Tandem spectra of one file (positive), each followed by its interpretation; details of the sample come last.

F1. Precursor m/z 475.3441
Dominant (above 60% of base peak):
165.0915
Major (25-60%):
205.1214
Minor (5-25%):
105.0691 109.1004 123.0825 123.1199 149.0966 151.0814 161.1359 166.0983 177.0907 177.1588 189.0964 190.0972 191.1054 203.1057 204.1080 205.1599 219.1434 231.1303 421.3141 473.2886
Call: Best ion formula, uncertain: C29H47O5+. (p = 0.78). Observed at 9.4 min.
Peak assignments: 105.0691 C8H9+; 109.1004 C8H13+; 149.0966 C10H13O+; 165.0915 C10H13O2+; 177.0907 C11H13O2+; 191.1054 C12H15O2+; 203.1057 C13H15O2+; 205.1214 C13H17O2+; 205.1599 C14H21O+; 421.3141 C29H41O2+ loss of 3 H2O

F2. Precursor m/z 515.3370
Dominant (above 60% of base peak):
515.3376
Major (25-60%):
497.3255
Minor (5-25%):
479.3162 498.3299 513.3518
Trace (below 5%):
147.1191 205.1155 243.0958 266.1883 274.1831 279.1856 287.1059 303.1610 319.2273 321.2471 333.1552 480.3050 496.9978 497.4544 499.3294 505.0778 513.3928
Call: Best ion formula, uncertain: C29H48NaO6+. A better scan would help confirm this. (p = 0.74). Observed at 9.4 min.
Peak assignments: 303.1610 C18H23O4+; 497.3255 C29H46NaO5+ loss of H2O; 515.3376 precursor

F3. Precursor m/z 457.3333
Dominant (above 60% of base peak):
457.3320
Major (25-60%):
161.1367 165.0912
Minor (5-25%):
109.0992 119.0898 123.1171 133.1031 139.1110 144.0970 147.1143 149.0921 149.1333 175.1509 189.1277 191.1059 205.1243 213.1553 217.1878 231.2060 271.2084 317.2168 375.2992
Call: Composition C29H45O4+; not identified further. A better scan would help confirm this. Much of the strong signal is not assigned to this ion. Observed at 9.4 min.

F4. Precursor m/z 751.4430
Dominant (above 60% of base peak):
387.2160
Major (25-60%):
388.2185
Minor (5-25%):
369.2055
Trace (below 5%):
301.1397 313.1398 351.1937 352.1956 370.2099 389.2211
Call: Best ion formula, uncertain: C42H64NaO10+. (p = 0.62). Observed at 9.5 min.

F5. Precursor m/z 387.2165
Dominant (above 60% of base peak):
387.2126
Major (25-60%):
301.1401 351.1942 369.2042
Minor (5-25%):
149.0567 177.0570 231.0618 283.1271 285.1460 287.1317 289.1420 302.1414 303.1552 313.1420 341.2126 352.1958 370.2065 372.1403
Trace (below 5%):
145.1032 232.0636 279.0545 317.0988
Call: Likely formula C21H32O5 ([M+Na]+, ion C21H32NaO5+). Another ion of the same compound would help confirm this. (p = 0.81). Observed at 9.5 min.
Peak assignments: 149.0567 C7H10NaO2+; 231.0618 C11H12NaO4+; 301.1401 C16H22NaO4+ loss of C5H10O; 303.1552 C16H24NaO4+ loss of C5H8O; 313.1420 C17H22NaO4+ loss of C4H10O; 341.2126 C20H30NaO3+ loss of CH2O2; 369.2042 C21H30NaO4+ loss of H2O; 387.2126 precursor

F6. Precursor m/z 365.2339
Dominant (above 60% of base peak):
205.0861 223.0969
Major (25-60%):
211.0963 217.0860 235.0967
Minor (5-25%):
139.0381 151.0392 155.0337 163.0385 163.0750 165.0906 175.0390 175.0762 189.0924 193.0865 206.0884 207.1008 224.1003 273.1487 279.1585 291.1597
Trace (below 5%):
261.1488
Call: Likely formula C21H32O5 ([M+H]+, ion C21H33O5+). (p = 0.87). Observed at 9.5 min.
Chance of each structure for C21H32O5 [M+H]+: CC(C)=CCC1=C(O)C(O)(CCC(C)C)C(=O)C(C(=O)CC(C)C)=C1O: 0.28; CC(C)=CCC(O)C1(O)C(O)=C(C(=O)CC(C)C)C(=O)C1CC=C(C)C: 0.18; CCC(C)C(=O)C1C(=O)C(CC=C(C)C)C(O)C(O)(CC=C(C)C)C1=O: 0.04; other: 0.50
Peak assignments: 139.0381 C7H7O3+; 151.0392 C8H7O3+; 155.0337 C7H7O4+; 163.0385 C9H7O3+; 163.0750 C10H11O2+; 165.0906 C10H13O2+; 175.0390 C10H7O3+; 175.0762 C11H11O2+; 189.0924 C12H13O2+; 193.0865 C11H13O3+; 205.0861 C12H13O3+; 207.1008 C12H15O3+; 211.0963 C11H15O4+; 223.0969 C12H15O4+; 235.0967 C13H15O4+; 261.1488 C16H21O3+; 279.1585 C16H23O4+ loss of C5H10O; 291.1597 C17H23O4+ loss of C4H10O

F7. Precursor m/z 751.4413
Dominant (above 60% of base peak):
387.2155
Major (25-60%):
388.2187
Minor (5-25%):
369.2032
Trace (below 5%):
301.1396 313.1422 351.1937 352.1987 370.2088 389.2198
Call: Best ion formula, uncertain: C42H64NaO10+. (p = 0.62). Observed at 9.5 min.

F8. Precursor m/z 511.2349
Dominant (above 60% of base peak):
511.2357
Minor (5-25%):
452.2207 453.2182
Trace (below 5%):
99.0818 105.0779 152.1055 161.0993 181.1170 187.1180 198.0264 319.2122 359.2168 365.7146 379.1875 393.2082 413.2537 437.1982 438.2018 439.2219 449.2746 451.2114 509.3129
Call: Neutral losses: C2H4O2 to 451.2114, C5H8O4 to 379.1875. Observed at 9.5 min.

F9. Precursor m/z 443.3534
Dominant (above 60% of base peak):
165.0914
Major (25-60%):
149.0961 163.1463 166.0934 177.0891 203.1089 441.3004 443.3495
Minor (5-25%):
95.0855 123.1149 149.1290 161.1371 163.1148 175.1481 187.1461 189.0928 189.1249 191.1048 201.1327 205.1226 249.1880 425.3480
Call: Best ion formula, uncertain: C29H47O3+. Observed at 9.6 min.

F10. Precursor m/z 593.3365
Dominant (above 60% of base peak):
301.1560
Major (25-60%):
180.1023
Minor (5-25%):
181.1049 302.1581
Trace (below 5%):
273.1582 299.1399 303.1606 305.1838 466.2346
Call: Composition C33H45N4O6+; not identified further. Likely class: Tetrapyrroles and derivatives. A better scan would help confirm this. (p = 0.97). Observed at 9.6 min.
Peak assignments: 180.1023 C10H14NO2+

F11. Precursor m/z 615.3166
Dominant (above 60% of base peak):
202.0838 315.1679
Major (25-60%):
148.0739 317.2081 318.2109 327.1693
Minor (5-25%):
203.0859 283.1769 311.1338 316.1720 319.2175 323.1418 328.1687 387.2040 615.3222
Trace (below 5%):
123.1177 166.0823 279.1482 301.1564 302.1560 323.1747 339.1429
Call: Likely formula C33H44N4O6 ([M+Na]+, ion C33H44N4NaO6+). (p = 0.89). Observed at 9.7 min.
Chance of each structure for C33H44N4O6 [M+Na]+: C=CC1=C(C)C(Cc2[nH]c(CC3=C(CCC(=O)O)C(C)C(=CC4NC(=O)C(C)C4CC)N3)c(CCC(=O)O)c2C)NC1=O: 0.14; other: 0.86
Peak assignments: 123.1177 C9H15+; 148.0739 C7H11NNaO+; 615.3222 precursor

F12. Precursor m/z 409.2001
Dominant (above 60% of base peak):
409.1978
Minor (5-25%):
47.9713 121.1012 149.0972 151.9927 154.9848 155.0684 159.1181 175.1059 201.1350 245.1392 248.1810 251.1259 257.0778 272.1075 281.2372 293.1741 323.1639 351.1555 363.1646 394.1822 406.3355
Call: No confident match or formula. Observed at 9.7 min.

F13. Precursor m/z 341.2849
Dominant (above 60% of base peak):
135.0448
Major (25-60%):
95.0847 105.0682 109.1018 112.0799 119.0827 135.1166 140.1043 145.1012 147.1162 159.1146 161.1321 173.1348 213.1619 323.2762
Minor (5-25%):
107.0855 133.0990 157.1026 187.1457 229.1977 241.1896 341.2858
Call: Composition C24H37O+; not identified further. Much of the strong signal is not assigned to this ion. Observed at 9.9 min.

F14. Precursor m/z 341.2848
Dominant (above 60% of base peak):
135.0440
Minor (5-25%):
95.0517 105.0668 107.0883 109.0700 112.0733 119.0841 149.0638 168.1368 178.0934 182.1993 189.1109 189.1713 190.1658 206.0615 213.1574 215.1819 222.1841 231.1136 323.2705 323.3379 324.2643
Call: Composition C24H37O+; not identified further. A better scan would help confirm this. Much of the strong signal is not assigned to this ion. Observed at 9.9 min.

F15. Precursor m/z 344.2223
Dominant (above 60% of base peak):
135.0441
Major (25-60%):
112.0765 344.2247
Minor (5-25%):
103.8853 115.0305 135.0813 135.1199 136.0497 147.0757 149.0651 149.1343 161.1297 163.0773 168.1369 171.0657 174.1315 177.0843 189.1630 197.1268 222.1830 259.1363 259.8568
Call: Best ion formula, uncertain: C21H30NO3+. (p = 0.55). Observed at 9.9 min.
Chance of each structure for C21H29NO3 [M+H]+: Piperolein B, O=C(CCCCCCC=Cc1ccc2c(c1)OCO2)N1CCCCC1: 0.34; other: 0.66
Peak assignments: 112.0765 C6H10NO+; 135.0441 C8H7O2+; 135.0813 C9H11O+; 149.1343 C11H17+; 168.1369 C10H18NO+; 189.1630 C14H21+; 222.1830 C14H24NO+; 344.2247 precursor

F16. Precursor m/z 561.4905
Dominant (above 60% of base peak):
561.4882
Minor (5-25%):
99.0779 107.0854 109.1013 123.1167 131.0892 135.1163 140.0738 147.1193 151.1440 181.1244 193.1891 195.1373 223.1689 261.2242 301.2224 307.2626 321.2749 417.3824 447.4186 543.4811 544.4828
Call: Best ion formula, uncertain: C36H65O4+. (p = 0.78). Observed at 9.9 min.
Chance of each structure for C36H64O4 [M+H]+: CCCCCCC1C=CC(CCCCCCCC(=O)O)C(C=CCCCCCCCC(=O)O)C1CCCCCC: 0.21; CCCCCC=CCC1C(CCCCCC)C=CC(CCCCCCCC(=O)O)C1CCCCCCCC(=O)O: 0.03; other: 0.76
Peak assignments: 107.0854 C8H11+; 109.1013 C8H13+; 123.1167 C9H15+; 135.1163 C10H15+; 181.1244 C11H17O2+; 195.1373 C12H19O2+; 223.1689 C14H23O2+; 261.2242 C18H29O+; 307.2626 C20H35O2+; 447.4186 C30H55O2+; 543.4811 C36H63O3+ loss of H2O; 561.4882 precursor

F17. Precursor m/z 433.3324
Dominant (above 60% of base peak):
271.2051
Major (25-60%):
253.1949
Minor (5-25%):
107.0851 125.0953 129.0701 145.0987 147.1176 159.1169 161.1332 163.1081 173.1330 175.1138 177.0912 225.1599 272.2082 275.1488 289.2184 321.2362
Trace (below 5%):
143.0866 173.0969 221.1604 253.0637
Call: Tentatively Gitogenin, CC1CCC2(OC1)OC1CC3C4CCC5CC(O)C(O)CC5(C)C4CCC3(C)C1C2C or a related isomer (C27H44O4, [M+H]+). (p = 0.51). Observed at 10.0 min.
Chance of each structure for C27H44O4 [M+H]+: Gitogenin, CC1CCC2(OC1)OC1CC3C4CCC5CC(O)C(O)CC5(C)C4CCC3(C)C1C2C: 0.39; Rockogenin, CC1CCC2(OC1)OC1CC3C4CCC5CC(O)CCC5(C)C4CC(O)C3(C)C1C2C: 0.07; Chlorogenin, CC1CCC2(OC1)OC1CC3C4CC(O)C5CC(O)CCC5(C)C4CCC3(C)C1C2C: 0.05; 5beta-spirostan-1beta,3alpha-diol, CC1CCC2(OC1)OC1CC3C4CCC5CC(O)CC(O)C5(C)C4CCC3(C)C1C2C: 0.04; other: 0.45
Peak assignments: 107.0851 C8H11+; 125.0953 C8H13O+; 129.0701 C10H9+; 143.0866 C11H11+; 147.1176 C11H15+; 159.1169 C12H15+; 161.1332 C12H17+; 173.0969 C12H13O+; 173.1330 C13H17+; 177.0912 C11H13O2+; 271.2051 C19H27O+; 289.2184 C19H29O2+

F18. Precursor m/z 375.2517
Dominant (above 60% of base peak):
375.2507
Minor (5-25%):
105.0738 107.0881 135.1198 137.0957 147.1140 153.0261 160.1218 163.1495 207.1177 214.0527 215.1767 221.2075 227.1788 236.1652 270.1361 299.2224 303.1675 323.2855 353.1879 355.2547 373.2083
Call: Best ion formula, uncertain: C23H35O4+. A better scan would help confirm this. Observed at 10.1 min.

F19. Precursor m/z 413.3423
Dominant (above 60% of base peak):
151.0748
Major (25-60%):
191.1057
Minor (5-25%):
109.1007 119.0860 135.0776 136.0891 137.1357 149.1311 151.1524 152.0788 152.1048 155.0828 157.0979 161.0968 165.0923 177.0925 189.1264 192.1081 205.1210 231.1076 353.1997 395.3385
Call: Best ion formula, uncertain: C28H45O2+. A better scan would help confirm this. (p = 0.78). Observed at 10.1 min.
Chance of each structure for C28H44O2 [M+H]+: CC(C)=CCCC(C)CCCC(C)=CCCC1(C)CCc2cc(O)c(C)c(C)c2O1: 0.07; CC(=CCCC1(C)CCc2c(C)c(O)cc(C)c2O1)CCC=C(C)CCCC(C)C: 0.03; other: 0.90
Peak assignments: 109.1007 C8H13+; 119.0860 C9H11+; 149.1311 C11H17+; 151.0748 C9H11O2+; 161.0968 C11H13O+; 165.0923 C10H13O2+; 177.0925 C11H13O2+; 189.1264 C13H17O+; 191.1057 C12H15O2+; 205.1210 C13H17O2+

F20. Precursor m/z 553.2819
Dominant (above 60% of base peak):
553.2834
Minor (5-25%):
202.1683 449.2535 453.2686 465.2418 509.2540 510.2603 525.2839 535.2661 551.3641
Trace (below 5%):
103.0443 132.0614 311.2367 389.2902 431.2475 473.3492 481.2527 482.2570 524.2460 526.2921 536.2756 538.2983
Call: Neutral losses: H2O to 535.2661, CO to 525.2839. Observed at 10.3 min.

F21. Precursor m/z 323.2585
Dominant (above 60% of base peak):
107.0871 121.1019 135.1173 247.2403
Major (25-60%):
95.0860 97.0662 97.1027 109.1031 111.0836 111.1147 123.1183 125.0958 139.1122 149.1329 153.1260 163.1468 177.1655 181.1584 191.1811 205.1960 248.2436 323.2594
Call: Best ion formula, uncertain: C18H36NaO3+. (p = 0.75). Observed at 10.4 min.
Chance of each structure for C18H36O3 [M+Na]+: 18-hydroxyoctadecanoic acid, O=C(O)CCCCCCCCCCCCCCCCCO: 0.24; 10(S)-Hydroxyoctadecanoic acid, CCCCCCCCC(O)CCCCCCCCC(=O)O: 0.11; 9-hydroxy-octadecanoate, CCCCCCCCCC(O)CCCCCCCC(=O)O: 0.04; 11-Hydroxystearic acid, CCCCCCCC(O)CCCCCCCCCC(=O)O: 0.04; other: 0.57
Peak assignments: 95.0860 C7H11+; 97.0662 C6H9O+; 97.1027 C7H13+; 107.0871 C8H11+; 121.1019 C9H13+; 123.1183 C9H15+; 125.0958 C8H13O+; 135.1173 C10H15+; 139.1122 C9H15O+; 149.1329 C11H17+; 177.1655 C13H21+; 205.1960 C15H25+; 323.2594 precursor

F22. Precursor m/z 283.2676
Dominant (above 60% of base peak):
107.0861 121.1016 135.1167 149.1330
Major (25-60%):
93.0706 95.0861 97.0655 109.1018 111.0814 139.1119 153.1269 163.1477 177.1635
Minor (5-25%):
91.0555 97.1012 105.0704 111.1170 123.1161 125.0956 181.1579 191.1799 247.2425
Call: No annotation. Observed at 10.4 min.

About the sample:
Organisms in the study include: Homo sapiens, Rattus norvegicus
Mass spectrometer: maXis
Preparation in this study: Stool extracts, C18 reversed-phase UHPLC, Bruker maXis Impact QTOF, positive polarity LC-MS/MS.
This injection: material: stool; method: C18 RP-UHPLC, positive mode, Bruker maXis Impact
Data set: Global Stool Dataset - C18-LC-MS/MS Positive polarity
